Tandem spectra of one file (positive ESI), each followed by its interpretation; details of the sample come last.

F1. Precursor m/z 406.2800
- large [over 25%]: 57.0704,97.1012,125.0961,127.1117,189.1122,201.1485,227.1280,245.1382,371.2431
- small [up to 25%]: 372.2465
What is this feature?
Peaks explained: 371.2431 C20H35O6+, 201.1485 C11H21O3+. Tentative composition C20H40NO7+. RT 3.9 min.

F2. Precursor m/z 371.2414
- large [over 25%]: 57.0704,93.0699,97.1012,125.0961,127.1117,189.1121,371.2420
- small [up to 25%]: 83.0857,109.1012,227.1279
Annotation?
Fragment formulas: 125.0961 C8H13O+, 97.1012 C7H13+, 57.0704 C4H9+. Tentative composition C20H35O6+. RT 3.9 min.

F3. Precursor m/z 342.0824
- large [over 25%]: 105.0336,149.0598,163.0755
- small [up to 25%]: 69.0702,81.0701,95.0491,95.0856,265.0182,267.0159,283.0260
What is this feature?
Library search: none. Ranked ion formulas (unconfirmed): C14H16NO9+ (score 0.50, explains 74%). Fragments with one fitting formula: 95.0856 C7H11+, 81.0701 C6H9+, 69.0702 C5H9+. RT 3.9 min.

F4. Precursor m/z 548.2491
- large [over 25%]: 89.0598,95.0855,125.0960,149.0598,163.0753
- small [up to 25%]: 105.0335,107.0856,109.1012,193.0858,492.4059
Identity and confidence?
Peaks explained: 149.0598 C9H9O2+, 125.0960 C8H13O+. Tentative composition C28H38NO10+. RT 3.9 min.
Candidates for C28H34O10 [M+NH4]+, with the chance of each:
30% bis[2-(2-benzoyloxyethoxy)ethyl] hexanedioate, O=C(CCCCC(=O)OCCOCCOC(=O)c1ccccc1)OCCOCCOC(=O)c1ccccc1
70% not listed

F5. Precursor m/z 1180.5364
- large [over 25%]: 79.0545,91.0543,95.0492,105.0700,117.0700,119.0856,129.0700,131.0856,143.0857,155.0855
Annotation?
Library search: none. Formula: undetermined. Fragments with one fitting formula: 143.0857 C11H11+, 131.0856 C10H11+, 129.0700 C10H9+, 119.0856 C9H11+, 117.0700 C9H9+, 105.0700 C8H9+, 91.0543 C7H7+, 79.0545 C6H7+. Commonly read as 91.0543 (benzyl or tropylium), though other structures fit. RT 3.9 min.

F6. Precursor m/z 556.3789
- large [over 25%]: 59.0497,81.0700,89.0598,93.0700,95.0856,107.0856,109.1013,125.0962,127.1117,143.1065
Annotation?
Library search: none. Formula: undetermined. Fragments with one fitting formula: 109.1013 C8H13+, 107.0856 C8H11+, 95.0856 C7H11+, 93.0700 C7H9+, 89.0598 C4H9O2+, 81.0700 C6H9+, 59.0497 C3H7O+. Commonly read as 89.0598 (polyethylene glycol unit), though other structures fit. RT 4.0 min.

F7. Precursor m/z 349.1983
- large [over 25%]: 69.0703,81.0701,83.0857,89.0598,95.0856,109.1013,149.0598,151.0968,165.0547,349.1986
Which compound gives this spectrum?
Tentative composition C18H30NaO5+. This ion alone may not settle the call. RT 4.0 min.

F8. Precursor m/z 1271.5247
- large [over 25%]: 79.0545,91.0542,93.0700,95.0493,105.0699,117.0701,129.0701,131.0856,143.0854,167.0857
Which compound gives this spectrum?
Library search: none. Formula: undetermined. Fragments with one fitting formula: 143.0854 C11H11+, 131.0856 C10H11+, 129.0701 C10H9+, 117.0701 C9H9+, 105.0699 C8H9+, 93.0700 C7H9+, 91.0542 C7H7+, 79.0545 C6H7+. Commonly read as 91.0542 (benzyl or tropylium), though other structures fit. RT 4.0 min.

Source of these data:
Organism or sample type: Homo sapiens
Acquired on: Q Exactive
Study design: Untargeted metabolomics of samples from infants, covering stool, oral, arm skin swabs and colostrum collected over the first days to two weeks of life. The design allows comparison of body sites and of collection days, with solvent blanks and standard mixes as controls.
This injection: extract: ethanol-water (9:1); method: C18 reverse phase, positive ESI, Q Exactive; material: arm skin swab; time: day 3
